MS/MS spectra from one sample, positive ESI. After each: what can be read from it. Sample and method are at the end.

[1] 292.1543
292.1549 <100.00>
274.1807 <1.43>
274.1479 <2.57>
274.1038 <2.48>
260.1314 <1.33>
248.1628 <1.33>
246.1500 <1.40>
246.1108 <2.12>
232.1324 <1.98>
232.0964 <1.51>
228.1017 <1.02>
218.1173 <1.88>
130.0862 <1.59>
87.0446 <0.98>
C16H22NO4+; most likely C16H21NO4 as [M+H]+. No structure assigned. (p = 0.79). RT = 41 s.
Peak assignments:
- 292.1549 = C16H22NO4+ precursor
- 246.1500 = C15H20NO2+ (loss of CH2O2)
- 232.0964 = C13H14NO3+ (loss of C3H8O)
- 228.1017 = C14H14NO2+ (loss of C2H8O2)
- 218.1173 = C13H16NO2+ (loss of C3H6O2)
- 130.0862 = C6H12NO2+
- 87.0446 = C4H7O2+

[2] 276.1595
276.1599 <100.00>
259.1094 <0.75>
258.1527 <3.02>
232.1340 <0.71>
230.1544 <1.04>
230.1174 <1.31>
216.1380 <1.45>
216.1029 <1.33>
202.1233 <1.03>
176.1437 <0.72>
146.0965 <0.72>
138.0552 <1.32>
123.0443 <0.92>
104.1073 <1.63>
Ion formula C16H22NO3+; adduct and structure open. (p = 0.98). RT = 42 s.
Peak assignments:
- 276.1599 = C16H22NO3+ precursor
- 232.1340 = C14H18NO2+ (loss of C2H4O)
- 230.1544 = C15H20NO+ (loss of CH2O2)
- 230.1174 = C14H16NO2+ (loss of C2H6O)
- 216.1380 = C14H18NO+ (loss of C2H4O2)
- 216.1029 = C13H14NO2+ (loss of C3H8O)
- 202.1233 = C13H16NO+ (loss of C3H6O2)
- 176.1437 = C12H18N+
- 146.0965 = C10H12N+
- 138.0552 = C7H8NO2+
- 123.0443 = C7H7O2+
- 104.1073 = C5H14NO+

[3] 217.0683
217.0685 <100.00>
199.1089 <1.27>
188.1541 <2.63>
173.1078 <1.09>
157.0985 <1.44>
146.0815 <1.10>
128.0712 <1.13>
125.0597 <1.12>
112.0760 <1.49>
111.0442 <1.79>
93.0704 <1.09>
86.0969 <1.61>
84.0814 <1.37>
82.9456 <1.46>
Low-mass fragments fit 112.0760 C6H10NO+, 93.0704 C7H9+. No formula scored well. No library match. RT = 42 s

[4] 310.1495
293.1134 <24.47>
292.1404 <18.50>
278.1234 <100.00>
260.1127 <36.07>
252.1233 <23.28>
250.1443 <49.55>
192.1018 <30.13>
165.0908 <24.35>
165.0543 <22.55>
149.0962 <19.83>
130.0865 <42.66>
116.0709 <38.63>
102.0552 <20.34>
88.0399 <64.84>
C12H24NO8+; most likely C12H23NO8 as [M+H]+. No structure assigned. A better scan would help confirm this. (p = 0.91). RT = 42 s.
Peak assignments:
- 292.1404 = C12H22NO7+ (loss of H2O)
- 278.1234 = C11H20NO7+ (loss of CH4O)
- 260.1127 = C11H18NO6+ (loss of CH6O2)
- 192.1018 = C11H14NO2+
- 165.0908 = C10H13O2+
- 165.0543 = C9H9O3+
- 149.0962 = C10H13O+
- 130.0865 = C6H12NO2+
- 116.0709 = C5H10NO2+
- 102.0552 = C4H8NO2+
- 88.0399 = C3H6NO2+

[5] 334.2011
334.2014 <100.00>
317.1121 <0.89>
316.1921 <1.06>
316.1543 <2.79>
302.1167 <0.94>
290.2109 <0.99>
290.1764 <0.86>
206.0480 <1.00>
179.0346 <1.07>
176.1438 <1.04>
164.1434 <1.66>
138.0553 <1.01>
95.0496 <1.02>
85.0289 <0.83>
Ion formula probably C19H28NO4+. (p = 0.81). RT = 43 s.
Peak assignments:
- 334.2014 = C19H28NO4+ precursor
- 316.1921 = C19H26NO3+ (loss of H2O)
- 290.1764 = C17H24NO3+ (loss of C2H4O)
- 179.0346 = C9H7O4+
- 176.1438 = C12H18N+
- 164.1434 = C11H18N+
- 138.0553 = C7H8NO2+
- 95.0496 = C6H7O+
- 85.0289 = C4H5O2+

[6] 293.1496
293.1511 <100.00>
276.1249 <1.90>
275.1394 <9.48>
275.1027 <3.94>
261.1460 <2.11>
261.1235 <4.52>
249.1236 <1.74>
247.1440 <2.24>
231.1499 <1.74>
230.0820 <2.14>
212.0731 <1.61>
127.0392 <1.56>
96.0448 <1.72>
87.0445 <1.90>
Ion formula C15H21N2O4+; adduct and structure open. A better scan would help confirm this. (p = 0.97). RT = 43 s.
Peak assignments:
- 293.1511 = C15H21N2O4+ precursor
- 275.1394 = C15H19N2O3+ (loss of H2O)
- 261.1235 = C14H17N2O3+ (loss of CH4O)
- 249.1236 = C13H17N2O3+ (loss of C2H4O)
- 247.1440 = C14H19N2O2+ (loss of CH2O2)
- 231.1499 = C14H19N2O+ (loss of CH2O3)
- 230.0820 = C13H12NO3+ (loss of C2H9NO)
- 127.0392 = C6H7O3+
- 96.0448 = C5H6NO+
- 87.0445 = C4H7O2+
Structure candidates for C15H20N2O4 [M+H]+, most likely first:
- Epiderstatin, CC1CC(C)C(O)=NC1=CC(=O)CC1CC(=O)N=C(O)C1: 13%
- not listed: 87%

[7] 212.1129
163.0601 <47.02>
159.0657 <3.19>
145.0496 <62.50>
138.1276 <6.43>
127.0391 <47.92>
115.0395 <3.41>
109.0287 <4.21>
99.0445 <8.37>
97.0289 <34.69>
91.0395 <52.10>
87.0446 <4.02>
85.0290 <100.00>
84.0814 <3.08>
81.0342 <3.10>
Tentatively Methyl beta-galactoside, COC1OC(CO)C(O)C(O)C1O or a related isomer (C7H14O6, [M+NH4]+). Class: Organooxygen compounds. (p = 0.51). RT = 43 s.
Peak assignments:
- 163.0601 = C6H11O5+ (loss of CH7NO)
- 145.0496 = C6H9O4+ (loss of CH9NO2)
- 127.0391 = C6H7O3+ (loss of CH11NO3)
- 109.0287 = C6H5O2+
- 99.0445 = C5H7O2+
- 97.0289 = C5H5O2+
- 91.0395 = C3H7O3+
- 87.0446 = C4H7O2+
- 85.0290 = C4H5O2+
Structure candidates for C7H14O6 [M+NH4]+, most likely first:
- Methyl beta-galactoside, COC1OC(CO)C(O)C(O)C1O: 51%
- 1-(5-hydroxy-4-methoxy-1,3-dioxan-2-yl)ethane-1,2-diol, COC1OC(C(O)CO)OCC1O: 11%
- not listed: 38%

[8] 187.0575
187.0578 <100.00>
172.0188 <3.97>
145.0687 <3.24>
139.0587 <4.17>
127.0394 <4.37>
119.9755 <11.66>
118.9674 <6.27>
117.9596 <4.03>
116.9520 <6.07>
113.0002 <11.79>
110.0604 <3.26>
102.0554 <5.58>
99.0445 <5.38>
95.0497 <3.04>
C6H12NaO5+; most likely C6H12O5 as [M+Na]+. No structure assigned. RT = 44 s

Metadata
Source given for the study: environmental samples
MS platform: Q Exactive
This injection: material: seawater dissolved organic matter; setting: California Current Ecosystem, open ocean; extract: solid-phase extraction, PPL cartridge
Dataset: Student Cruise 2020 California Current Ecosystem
